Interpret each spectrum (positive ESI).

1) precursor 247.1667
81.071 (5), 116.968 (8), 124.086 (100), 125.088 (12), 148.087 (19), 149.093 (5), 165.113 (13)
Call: Ion formula probably C12H19N6+. Confidence 0.74. Eluted at 403 s.
Peaks:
  m/z 124.086 C6H10N3+
  m/z 148.087 C8H10N3+
  m/z 165.113 C8H13N4+

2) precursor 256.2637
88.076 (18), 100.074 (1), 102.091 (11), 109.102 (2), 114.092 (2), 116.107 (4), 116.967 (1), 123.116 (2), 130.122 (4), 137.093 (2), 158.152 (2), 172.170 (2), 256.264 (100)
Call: Likely Palmitamide, CCCCCCCCCCCCCCCC(N)=O or a close isomer (C16H33NO, [M+H]+). Likely class: Fatty Acyls. Confidence 0.72. Eluted at 410 s.
Ranked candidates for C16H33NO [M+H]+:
  0.37 Palmitamide, CCCCCCCCCCCCCCCC(N)=O
  0.63 not listed
Peaks:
  m/z 88.076 C4H10NO+
  m/z 102.091 C5H12NO+
  m/z 109.102 C8H13+
  m/z 114.092 C6H12NO+
  m/z 116.107 C6H14NO+
  m/z 123.116 C9H15+
  m/z 130.122 C7H16NO+
  m/z 172.170 C10H22NO+
  m/z 256.264 C16H34NO+ precursor

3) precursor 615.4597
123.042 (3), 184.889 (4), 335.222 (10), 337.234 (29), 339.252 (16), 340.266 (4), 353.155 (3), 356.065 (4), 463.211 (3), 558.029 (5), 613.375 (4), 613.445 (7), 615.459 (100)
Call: Ion formula probably C36H64NaO6+. Confidence 0.73. Eluted at 460 s.
Peaks:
  m/z 123.042 C5H8NaO2+
  m/z 335.222 C20H31O4+
  m/z 337.234 C18H34NaO4+
  m/z 339.252 C20H35O4+
  m/z 615.459 C36H64NaO6+ precursor

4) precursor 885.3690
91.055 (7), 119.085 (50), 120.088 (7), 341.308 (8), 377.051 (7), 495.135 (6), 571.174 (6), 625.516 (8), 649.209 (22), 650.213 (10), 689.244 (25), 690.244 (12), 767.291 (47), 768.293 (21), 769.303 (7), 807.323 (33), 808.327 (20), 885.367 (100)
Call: [M+H]+ of C53H58O8P2; best candidate, uncertain: CC(C)(c1ccccc1)c1ccc(OP2(=O)OCC3(CO2)COP(=O)(Oc2ccc(C(C)(C)c4ccccc4)cc2C(C)(C)c2ccccc2)OC3)c(C(C)(C)c2ccccc2)c1. Confidence 0.53. Eluted at 466 s.
Ranked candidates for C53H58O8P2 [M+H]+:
  0.53 CC(C)(c1ccccc1)c1ccc(OP2(=O)OCC3(CO2)COP(=O)(Oc2ccc(C(C)(C)c4ccccc4)cc2C(C)(C)c2ccccc2)OC3)c(C(C)(C)c2ccccc2)c1
  0.47 not listed
Peaks:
  m/z 91.055 C7H7+
  m/z 119.085 C9H11+
  m/z 649.209 C35H39O8P2+
  m/z 690.244 C45H40O3P2+•
  m/z 769.303 C44H51O8P2+
  m/z 807.323 C47H53O8P2+
  m/z 808.327 C47H54O8P2+•
  m/z 885.367 C53H59O8P2+ precursor

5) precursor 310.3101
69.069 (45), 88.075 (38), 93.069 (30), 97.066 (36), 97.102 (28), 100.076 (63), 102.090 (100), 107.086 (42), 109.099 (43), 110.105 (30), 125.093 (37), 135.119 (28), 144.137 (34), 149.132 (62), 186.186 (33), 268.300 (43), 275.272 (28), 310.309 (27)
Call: Ion formula probably C20H40NO+. Confidence 0.77. Eluted at 481 s.
Peaks:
  m/z 69.069 C5H9+
  m/z 88.075 C4H10NO+
  m/z 93.069 C7H9+
  m/z 97.066 C6H9O+
  m/z 97.102 C7H13+
  m/z 100.076 C5H10NO+
  m/z 102.090 C5H12NO+
  m/z 107.086 C8H11+
  m/z 149.132 C11H17+
  m/z 186.186 C11H24NO+
  m/z 268.300 C18H38N+
  m/z 275.272 C20H35+
  m/z 310.309 C20H40NO+ precursor

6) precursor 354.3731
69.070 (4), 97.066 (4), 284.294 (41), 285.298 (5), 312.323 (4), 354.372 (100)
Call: Likely formula C23H47NO ([M+H]+, ion C23H48NO+). Confidence 0.82. Eluted at 493 s.
Ranked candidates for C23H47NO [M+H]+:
  0.12 amylamine-C18:0, CCCCCCCCCCCCCCCCCC(=O)NCCCCC
  0.08 N-pentan-3-yloctadecanamide, CCCCCCCCCCCCCCCCCC(=O)NC(CC)CC
  0.04 N-(3-methylbutyl)octadecanamide, CCCCCCCCCCCCCCCCCC(=O)NCCC(C)C
  0.76 not listed
Peaks:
  m/z 69.070 C5H9+
  m/z 284.294 C18H38NO+
  m/z 354.372 C23H48NO+ precursor

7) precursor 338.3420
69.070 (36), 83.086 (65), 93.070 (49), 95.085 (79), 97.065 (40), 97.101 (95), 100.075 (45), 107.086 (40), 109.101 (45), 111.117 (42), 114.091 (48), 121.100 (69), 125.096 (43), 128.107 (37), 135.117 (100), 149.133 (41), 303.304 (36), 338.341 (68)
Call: Likely formula C22H43NO ([M+H]+, ion C22H44NO+). Likely class: Fatty Acyls. Confidence 0.96. Eluted at 510 s.
Peaks:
  m/z 69.070 C5H9+
  m/z 93.070 C7H9+
  m/z 95.085 C7H11+
  m/z 97.065 C6H9O+
  m/z 97.101 C7H13+
  m/z 100.075 C5H10NO+
  m/z 107.086 C8H11+
  m/z 109.101 C8H13+
  m/z 111.117 C8H15+
  m/z 114.091 C6H12NO+
  m/z 121.100 C9H13+
  m/z 125.096 C8H13O+
  m/z 128.107 C7H14NO+
  m/z 135.117 C10H15+
  m/z 149.133 C11H17+
  m/z 303.304 C22H39+
  m/z 338.341 C22H44NO+ precursor

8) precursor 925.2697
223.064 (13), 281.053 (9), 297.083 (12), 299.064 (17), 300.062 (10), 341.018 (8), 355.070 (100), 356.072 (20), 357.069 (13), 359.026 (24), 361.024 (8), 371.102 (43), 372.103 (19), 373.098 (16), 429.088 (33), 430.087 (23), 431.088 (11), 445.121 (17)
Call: Likely siloxane background ion. Confidence 0.95. Eluted at 567 s.

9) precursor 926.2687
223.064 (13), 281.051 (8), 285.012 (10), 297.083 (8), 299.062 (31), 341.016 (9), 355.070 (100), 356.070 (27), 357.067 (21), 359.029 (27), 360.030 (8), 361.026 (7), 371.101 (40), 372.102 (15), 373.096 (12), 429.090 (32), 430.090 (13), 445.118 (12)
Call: Likely siloxane background ion. Confidence 0.95. Eluted at 569 s.

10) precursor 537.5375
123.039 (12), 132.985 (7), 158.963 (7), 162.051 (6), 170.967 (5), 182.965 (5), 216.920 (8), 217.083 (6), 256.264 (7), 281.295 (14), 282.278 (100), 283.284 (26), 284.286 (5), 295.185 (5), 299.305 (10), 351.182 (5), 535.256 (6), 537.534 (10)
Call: [M+H]+ of C34H68N2O2; a weak lead is N-[2-(hexadecanoylamino)ethyl]hexadecanamide, CCCCCCCCCCCCCCCC(=O)NCCNC(=O)CCCCCCCCCCCCCCC or something close to it. Likely class: Fatty Acyls. Confidence 0.51. Eluted at 610 s.
Ranked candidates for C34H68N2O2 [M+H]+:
  0.39 N-[2-(hexadecanoylamino)ethyl]hexadecanamide, CCCCCCCCCCCCCCCC(=O)NCCNC(=O)CCCCCCCCCCCCCCC
  0.61 not listed
Peaks:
  m/z 256.264 C16H34NO+
  m/z 281.295 C18H37N2+
  m/z 282.278 C18H36NO+
  m/z 299.305 C18H39N2O+
  m/z 537.534 C34H69N2O2+ precursor

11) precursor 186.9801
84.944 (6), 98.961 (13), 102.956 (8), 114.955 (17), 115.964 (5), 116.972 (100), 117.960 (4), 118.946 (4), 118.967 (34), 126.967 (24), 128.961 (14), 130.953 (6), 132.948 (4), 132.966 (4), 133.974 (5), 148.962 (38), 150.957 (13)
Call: Likely inorganic or metal-containing ion. Confidence 0.80. Eluted at 613 s.

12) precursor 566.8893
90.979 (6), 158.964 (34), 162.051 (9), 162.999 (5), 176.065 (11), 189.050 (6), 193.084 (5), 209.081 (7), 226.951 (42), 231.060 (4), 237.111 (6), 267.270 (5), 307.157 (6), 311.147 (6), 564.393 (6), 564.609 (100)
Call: Likely inorganic or metal-containing ion. Confidence 0.80. Eluted at 640 s.

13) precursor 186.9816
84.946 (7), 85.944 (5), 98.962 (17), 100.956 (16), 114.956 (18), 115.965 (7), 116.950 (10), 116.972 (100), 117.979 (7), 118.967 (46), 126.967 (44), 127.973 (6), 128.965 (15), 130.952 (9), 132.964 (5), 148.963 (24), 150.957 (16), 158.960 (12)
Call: Likely inorganic or metal-containing ion. Confidence 0.80. Eluted at 648 s.

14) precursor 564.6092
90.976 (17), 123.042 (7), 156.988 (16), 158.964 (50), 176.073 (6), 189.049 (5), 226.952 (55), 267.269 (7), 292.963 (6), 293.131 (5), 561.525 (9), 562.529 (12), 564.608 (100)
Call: Likely inorganic or metal-containing ion. Confidence 0.80. Eluted at 651 s.

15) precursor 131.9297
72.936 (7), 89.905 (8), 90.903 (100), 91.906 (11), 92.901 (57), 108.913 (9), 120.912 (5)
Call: Likely inorganic or metal-containing ion. Confidence 0.80. Eluted at 811 s.

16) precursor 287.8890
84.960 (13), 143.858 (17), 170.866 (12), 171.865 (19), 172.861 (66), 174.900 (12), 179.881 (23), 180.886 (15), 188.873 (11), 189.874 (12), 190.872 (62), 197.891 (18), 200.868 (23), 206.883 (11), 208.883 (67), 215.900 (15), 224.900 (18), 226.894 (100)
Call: Likely inorganic or metal-containing ion. Confidence 0.80. Eluted at 814 s.

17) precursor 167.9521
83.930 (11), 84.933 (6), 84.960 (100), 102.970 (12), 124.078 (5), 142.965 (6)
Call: Likely inorganic or metal-containing ion. Confidence 0.80. Eluted at 823 s.

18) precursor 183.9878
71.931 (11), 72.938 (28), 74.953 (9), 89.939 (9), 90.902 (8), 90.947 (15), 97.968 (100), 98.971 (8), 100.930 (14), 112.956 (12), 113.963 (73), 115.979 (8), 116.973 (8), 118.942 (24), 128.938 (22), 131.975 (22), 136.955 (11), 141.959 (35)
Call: Likely inorganic or metal-containing ion. Confidence 0.80. Eluted at 834 s.

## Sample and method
Organism: Homo sapiens
Acquired on: maXis
Clinical group: AIDS
Method: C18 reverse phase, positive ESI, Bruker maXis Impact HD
Extract: ethanol-water (9:1)
Material: blood plasma
Project: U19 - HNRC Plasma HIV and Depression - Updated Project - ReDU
Tags: HNRC, Plasma, HIV, Depression
Repository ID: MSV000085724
